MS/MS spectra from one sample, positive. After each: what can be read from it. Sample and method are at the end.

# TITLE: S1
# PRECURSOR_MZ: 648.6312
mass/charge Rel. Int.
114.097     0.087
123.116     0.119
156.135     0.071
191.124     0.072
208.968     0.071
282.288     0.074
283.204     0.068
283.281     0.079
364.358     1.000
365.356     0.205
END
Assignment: Ion formula probably C42H82NO3+. A better scan would help confirm this. Estimated probability 0.80. Eluted at 11.1 min.
Peaks: 364.358 = C24H46NO+; 123.116 = C9H15+

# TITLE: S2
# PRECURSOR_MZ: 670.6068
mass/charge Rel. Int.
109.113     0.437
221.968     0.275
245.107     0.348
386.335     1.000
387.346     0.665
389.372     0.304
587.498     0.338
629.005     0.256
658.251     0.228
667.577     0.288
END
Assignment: Ion formula probably C42H81NNaO3+. Another ion of the same compound would help confirm this. Eluted at 11.1 min.

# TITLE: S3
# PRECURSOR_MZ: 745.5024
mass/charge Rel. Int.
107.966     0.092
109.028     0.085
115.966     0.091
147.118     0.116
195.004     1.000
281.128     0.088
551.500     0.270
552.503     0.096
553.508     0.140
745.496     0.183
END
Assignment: Ion formula probably C38H75NaO10P+. Eluted at 11.1 min.
Peaks: 745.496 = precursor; 147.118 = C11H15+; 109.028 = C6H5O2+

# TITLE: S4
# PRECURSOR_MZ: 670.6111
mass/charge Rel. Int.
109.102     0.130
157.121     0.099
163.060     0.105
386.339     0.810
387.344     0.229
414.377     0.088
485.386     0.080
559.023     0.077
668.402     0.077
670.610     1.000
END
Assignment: Ion formula probably C42H81NNaO3+. Another ion of the same compound would help confirm this. Estimated probability 0.80. Eluted at 11.1 min.
Peaks: 670.610 = precursor; 386.339 = C24H45NNaO+; 157.121 = C9H17O2+; 109.102 = C8H13+

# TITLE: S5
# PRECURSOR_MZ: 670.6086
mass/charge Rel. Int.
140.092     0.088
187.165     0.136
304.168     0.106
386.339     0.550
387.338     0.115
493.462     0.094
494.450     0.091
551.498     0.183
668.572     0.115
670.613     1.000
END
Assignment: Ion formula probably C42H81NNaO3+. Another ion of the same compound would help confirm this. Eluted at 11.1 min.

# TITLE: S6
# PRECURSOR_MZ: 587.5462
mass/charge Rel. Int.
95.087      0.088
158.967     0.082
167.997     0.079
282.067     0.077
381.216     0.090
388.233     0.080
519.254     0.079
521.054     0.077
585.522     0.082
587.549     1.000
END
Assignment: The ion is C36H72N2NaO2+. Another ion of the same compound would help confirm this. Eluted at 11.4 min.

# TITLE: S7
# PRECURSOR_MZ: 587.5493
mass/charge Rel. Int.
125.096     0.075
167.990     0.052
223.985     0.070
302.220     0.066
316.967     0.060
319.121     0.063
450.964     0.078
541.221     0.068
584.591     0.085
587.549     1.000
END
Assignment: Ion formula probably C36H72N2NaO2+. Another ion of the same compound would help confirm this. Eluted at 11.4 min.

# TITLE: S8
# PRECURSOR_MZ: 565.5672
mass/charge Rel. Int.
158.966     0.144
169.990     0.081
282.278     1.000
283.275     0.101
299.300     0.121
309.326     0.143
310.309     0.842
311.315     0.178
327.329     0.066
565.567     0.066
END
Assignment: Ion formula probably C36H73N2O2+. Estimated probability 0.57. Eluted at 11.4 min.
Chance of each structure for C36H72N2O2 [M+H]+: N-[2-(hexadecanoylamino)ethyl]octadecanamide, CCCCCCCCCCCCCCCCCC(=O)NCCNC(=O)CCCCCCCCCCCCCCC: 0.21; N-[4-(hexadecanoylamino)butyl]hexadecanamide, CCCCCCCCCCCCCCCC(=O)NCCCCNC(=O)CCCCCCCCCCCCCCC: 0.06; none of these: 0.73
Peaks: 565.567 = precursor; 310.309 = C20H40NO+; 309.326 = C20H41N2+; 283.275 = C17H35N2O+; 282.278 = C18H36NO+

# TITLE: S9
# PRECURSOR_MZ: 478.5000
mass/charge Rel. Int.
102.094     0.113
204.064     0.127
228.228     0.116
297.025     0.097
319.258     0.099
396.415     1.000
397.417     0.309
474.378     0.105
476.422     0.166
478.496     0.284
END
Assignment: Ion formula probably C32H64NO+. A better scan would help confirm this. Some main peaks are unassigned, so the spectrum may be mixed. Eluted at 11.5 min.

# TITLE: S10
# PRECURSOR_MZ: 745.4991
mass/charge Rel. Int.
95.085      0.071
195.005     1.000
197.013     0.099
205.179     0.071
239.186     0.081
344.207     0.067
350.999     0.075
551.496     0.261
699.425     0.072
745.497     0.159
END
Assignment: C38H75NaO10P+; most likely C38H75O10P as [M+Na]+. No structure assigned. Estimated probability 0.78. Eluted at 11.6 min.
Peaks: 745.497 = precursor; 205.179 = C11H25O3+; 95.085 = C7H11+

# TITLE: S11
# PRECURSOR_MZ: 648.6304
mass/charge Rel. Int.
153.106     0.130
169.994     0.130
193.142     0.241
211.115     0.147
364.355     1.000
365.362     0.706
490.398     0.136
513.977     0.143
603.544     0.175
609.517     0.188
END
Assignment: Ion formula probably C42H82NO3+. A better scan would help confirm this. Eluted at 11.6 min.

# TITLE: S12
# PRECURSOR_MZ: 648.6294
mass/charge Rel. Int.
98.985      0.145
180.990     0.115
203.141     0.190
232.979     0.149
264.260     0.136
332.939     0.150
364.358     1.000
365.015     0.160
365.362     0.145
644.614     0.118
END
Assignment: A weak lead: Cer 42:1;O3, C42H83NO4, [M+H-H2O]+. Eluted at 11.7 min.

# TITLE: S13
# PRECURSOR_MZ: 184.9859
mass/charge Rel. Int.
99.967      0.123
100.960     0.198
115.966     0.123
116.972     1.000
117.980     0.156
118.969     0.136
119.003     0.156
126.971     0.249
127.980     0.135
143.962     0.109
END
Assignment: Likely inorganic or metal-containing ion. Estimated probability 0.80. Eluted at 11.8 min.

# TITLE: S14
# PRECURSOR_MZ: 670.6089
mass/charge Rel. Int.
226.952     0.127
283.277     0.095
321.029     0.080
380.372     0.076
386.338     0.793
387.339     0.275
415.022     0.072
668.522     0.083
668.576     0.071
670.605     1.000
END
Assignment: Ion formula probably C42H81NNaO3+. Another ion of the same compound would help confirm this. Estimated probability 0.81. Eluted at 11.9 min.
Peaks: 670.605 = precursor; 386.338 = C24H45NNaO+

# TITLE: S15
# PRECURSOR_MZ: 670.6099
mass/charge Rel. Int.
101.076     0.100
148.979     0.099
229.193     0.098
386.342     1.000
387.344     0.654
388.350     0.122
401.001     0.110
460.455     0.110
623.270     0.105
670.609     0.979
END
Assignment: Ion formula probably C42H81NNaO3+. Another ion of the same compound would help confirm this. Eluted at 11.9 min.

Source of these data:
Mass spectrometer: maXis
Method: C18 UHPLC, maXis Q-TOF ESI
Run type: blank
Dataset: 20180213 NSF FGA metadata MassIVE
MassIVE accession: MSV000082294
